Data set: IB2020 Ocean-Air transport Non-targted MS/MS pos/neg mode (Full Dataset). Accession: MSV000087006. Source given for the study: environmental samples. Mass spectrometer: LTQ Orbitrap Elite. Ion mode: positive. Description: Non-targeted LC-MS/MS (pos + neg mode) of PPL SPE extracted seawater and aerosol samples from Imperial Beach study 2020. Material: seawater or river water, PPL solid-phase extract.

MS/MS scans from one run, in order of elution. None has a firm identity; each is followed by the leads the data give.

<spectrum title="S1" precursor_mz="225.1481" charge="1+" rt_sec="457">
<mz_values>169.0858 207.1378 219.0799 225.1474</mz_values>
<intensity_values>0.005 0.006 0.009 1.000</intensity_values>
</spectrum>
C13H21O3+; most likely C13H20O3 as [M+H]+. No structure assigned. Confidence 0.73.
Structure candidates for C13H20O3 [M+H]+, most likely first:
- 0.27 CC1(C)COC2(CC3CC(=O)CC3C2)OC1
- 0.08 CCC(=O)C(C)C1=C(C)C(=O)C(C)C(C)O1
- 0.65 none of these
Annotated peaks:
- 225.1474 precursor
- 207.1378 C13H19O2+ (loss of H2O)
- 169.0858 C9H13O3+ (loss of C4H8)

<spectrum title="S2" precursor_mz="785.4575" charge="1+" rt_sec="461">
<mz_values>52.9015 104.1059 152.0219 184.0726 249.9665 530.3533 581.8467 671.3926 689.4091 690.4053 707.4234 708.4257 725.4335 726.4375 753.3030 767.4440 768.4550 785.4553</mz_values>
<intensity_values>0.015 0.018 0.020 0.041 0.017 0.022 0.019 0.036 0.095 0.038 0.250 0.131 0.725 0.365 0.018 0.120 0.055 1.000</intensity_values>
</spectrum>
Mass differences fit H2O to 767.4440, C2H4O2 to 725.4335.

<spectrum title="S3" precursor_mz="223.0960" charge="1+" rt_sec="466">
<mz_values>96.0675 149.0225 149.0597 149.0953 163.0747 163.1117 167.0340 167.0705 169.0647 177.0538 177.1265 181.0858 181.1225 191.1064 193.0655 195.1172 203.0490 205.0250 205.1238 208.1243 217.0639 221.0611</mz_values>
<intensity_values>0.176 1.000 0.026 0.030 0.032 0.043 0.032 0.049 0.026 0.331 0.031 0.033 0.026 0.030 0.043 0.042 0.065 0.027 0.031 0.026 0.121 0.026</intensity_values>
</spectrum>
[M+H]+ of C12H14O4; best candidate, uncertain: Diethyl phthalate, CCOC(=O)c1ccccc1C(=O)OCC. Confidence 0.62.
Structure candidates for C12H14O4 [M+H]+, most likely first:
- 0.62 Diethyl phthalate, CCOC(=O)c1ccccc1C(=O)OCC
- 0.38 none of these
Annotated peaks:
- 177.0538 C10H9O3+ (loss of C2H6O)
- 167.0705 C9H11O3+ (loss of C3H4O)
- 149.0225 C8H5O3+ (loss of C4H10O)

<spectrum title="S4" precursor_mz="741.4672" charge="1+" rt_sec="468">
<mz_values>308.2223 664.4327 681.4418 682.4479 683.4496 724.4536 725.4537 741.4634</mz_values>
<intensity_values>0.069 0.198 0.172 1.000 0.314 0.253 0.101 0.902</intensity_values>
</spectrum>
Best ion formula, uncertain: C45H66NaO7+. A better scan would help confirm this. Some main peaks are unassigned, so the spectrum may be mixed.

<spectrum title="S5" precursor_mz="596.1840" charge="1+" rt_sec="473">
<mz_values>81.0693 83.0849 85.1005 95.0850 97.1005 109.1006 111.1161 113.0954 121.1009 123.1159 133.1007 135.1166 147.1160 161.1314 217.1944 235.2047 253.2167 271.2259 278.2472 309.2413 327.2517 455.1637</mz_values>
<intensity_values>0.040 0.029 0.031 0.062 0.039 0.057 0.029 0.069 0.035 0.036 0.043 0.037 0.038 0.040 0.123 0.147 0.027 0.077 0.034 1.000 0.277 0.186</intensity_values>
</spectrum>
Mass differences fit C2H8NO4P to 455.1637. By mass alone: 113.0954 C7H13O+, 109.1006 C8H13+, 95.0850 C7H11+. Ranked ion formulas (unconfirmed): C22H35N3O14P+ (score 0.09, explains 100%).

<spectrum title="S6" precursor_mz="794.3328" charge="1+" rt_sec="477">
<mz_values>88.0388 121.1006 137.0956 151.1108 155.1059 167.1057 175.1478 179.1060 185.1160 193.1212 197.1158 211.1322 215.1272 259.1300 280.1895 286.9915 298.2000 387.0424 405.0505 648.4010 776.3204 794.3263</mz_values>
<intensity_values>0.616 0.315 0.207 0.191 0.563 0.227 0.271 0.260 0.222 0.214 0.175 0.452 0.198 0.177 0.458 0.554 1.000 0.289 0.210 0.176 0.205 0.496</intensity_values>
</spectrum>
Mass differences fit H2O to 776.3204. By mass alone: 155.1059 C9H15O2+, 137.0956 C9H13O+, 121.1006 C9H13+, 88.0388 C3H6NO2+.

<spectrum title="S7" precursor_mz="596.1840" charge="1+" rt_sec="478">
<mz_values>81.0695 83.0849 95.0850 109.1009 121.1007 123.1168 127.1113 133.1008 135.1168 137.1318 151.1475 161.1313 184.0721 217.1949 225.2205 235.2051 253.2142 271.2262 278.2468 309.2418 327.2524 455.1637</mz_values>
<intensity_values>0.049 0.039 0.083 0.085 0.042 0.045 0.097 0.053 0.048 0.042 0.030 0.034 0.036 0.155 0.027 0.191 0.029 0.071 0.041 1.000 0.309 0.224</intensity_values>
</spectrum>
Mass differences fit C2H8NO4P to 455.1637. By mass alone: 133.1008 C10H13+, 127.1113 C8H15O+, 109.1009 C8H13+, 95.0850 C7H11+.

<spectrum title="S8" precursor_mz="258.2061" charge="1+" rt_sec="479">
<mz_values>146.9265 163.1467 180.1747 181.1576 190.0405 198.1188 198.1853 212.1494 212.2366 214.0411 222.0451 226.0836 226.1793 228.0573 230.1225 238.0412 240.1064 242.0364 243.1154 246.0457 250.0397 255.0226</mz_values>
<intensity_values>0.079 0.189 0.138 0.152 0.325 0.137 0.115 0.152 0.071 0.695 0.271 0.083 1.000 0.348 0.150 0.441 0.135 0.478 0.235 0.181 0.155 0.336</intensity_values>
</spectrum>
The ion is C14H28NO3+. A better scan would help confirm this.

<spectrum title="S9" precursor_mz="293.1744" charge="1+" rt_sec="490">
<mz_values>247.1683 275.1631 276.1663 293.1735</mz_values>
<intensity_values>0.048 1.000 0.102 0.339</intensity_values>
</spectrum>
C17H25O4+; most likely C17H24O4 as [M+H]+. No structure assigned. Confidence 0.86.
Annotated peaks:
- 293.1735 precursor
- 275.1631 C17H23O3+ (loss of H2O)
- 247.1683 C16H23O2+ (loss of CH2O2)

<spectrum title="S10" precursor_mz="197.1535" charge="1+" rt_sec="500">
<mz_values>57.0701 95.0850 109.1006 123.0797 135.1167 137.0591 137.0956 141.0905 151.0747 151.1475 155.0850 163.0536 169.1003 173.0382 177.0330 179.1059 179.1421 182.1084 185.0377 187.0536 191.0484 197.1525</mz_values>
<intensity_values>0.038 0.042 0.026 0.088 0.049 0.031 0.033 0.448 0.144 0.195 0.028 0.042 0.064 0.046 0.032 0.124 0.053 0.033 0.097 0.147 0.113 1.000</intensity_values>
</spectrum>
C12H21O2+; most likely C12H20O2 as [M+H]+. No structure assigned. Confidence 0.88.
Annotated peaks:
- 197.1525 precursor
- 179.1421 C12H19O+ (loss of H2O)
- 151.1475 C11H19+ (loss of CH2O2)
- 141.0905 C8H13O2+ (loss of C4H8)
- 137.0956 C9H13O+ (loss of C3H8O)
- 135.1167 C10H15+ (loss of C2H6O2)
- 123.0797 C8H11O+ (loss of C4H10O)
- 109.1006 C8H13+ (loss of C4H8O2)
- 95.0850 C7H11+
- 57.0701 C4H9+

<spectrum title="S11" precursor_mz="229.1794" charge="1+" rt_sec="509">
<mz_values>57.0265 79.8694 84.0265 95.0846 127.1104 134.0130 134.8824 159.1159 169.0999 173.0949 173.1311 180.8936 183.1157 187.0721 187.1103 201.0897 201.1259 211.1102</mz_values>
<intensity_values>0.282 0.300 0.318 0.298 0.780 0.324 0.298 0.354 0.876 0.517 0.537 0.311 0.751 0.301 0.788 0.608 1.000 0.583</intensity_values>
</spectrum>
Best ion formula, uncertain: C13H25O3+.

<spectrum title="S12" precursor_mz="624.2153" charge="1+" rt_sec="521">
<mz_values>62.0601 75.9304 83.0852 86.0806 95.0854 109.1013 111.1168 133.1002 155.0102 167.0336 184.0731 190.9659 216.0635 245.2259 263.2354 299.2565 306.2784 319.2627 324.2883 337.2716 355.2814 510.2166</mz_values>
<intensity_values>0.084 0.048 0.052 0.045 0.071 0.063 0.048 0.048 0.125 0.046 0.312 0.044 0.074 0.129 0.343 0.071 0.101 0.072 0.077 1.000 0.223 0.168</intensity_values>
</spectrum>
By mass alone: 109.1013 C8H13+, 95.0854 C7H11+, 83.0852 C6H11+, 62.0601 C2H8NO+.

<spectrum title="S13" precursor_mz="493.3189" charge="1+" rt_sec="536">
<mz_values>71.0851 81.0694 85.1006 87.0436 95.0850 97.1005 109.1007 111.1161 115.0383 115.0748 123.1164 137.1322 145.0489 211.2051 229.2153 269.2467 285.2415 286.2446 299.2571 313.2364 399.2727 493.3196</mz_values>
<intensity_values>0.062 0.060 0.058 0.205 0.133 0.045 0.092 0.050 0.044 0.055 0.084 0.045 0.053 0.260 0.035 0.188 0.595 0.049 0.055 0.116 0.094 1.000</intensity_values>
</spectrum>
Ranked ion formulas (unconfirmed): C25H49O7S+ (score 0.80, explains 96%). Top candidate: [M+H]+ of C25H48O7S. Under C25H49O7S+: fragments: 399.2727 C22H39O6+, 313.2364 C18H33O4+, 299.2571 C18H35O3+, 285.2415 C17H33O3+, 269.2467 C17H33O2+, 229.2153 C14H29O2+, 211.2051 C14H27O+, 145.0489 C6H9O4+, 137.1322 C10H17+, 123.1164 C9H15+, 115.0748 C6H11O2+, 115.0383 C5H7O3+, 111.1161 C8H15+, 109.1007 C8H13+, 97.1005 C7H13+, 95.0850 C7H11+, 87.0436 C4H7O2+, 85.1006 C6H13+, 81.0694 C6H9+, 71.0851 C5H11+.

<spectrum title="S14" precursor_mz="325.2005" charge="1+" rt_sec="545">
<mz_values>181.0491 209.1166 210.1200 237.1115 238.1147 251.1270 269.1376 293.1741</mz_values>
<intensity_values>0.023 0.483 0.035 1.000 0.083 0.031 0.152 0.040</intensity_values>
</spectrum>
C18H29O5+; most likely C18H28O5 as [M+H]+. No structure assigned. Confidence 0.82.
Annotated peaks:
- 293.1741 C17H25O4+ (loss of CH4O)
- 269.1376 C14H21O5+ (loss of C4H8)
- 237.1115 C13H17O4+ (loss of C5H12O)
- 209.1166 C12H17O3+

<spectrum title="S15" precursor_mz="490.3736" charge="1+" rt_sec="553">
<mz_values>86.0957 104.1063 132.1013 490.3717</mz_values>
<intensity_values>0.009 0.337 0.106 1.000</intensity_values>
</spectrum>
[M+H]+ of C26H51NO7; probably LDGCC 16:0, CCCCCCCCCCCCCCCC(=O)OCC(O)COC(OCC[N+](C)(C)C)C(=O)[O-] or a near isomer. Confidence 0.84.
Structure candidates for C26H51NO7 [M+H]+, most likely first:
- 0.84 LDGCC 16:0, CCCCCCCCCCCCCCCC(=O)OCC(O)COC(OCC[N+](C)(C)C)C(=O)[O-]
- 0.16 none of these
Annotated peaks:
- 490.3717 precursor
- 132.1013 C6H14NO2+
- 104.1063 C5H14NO+
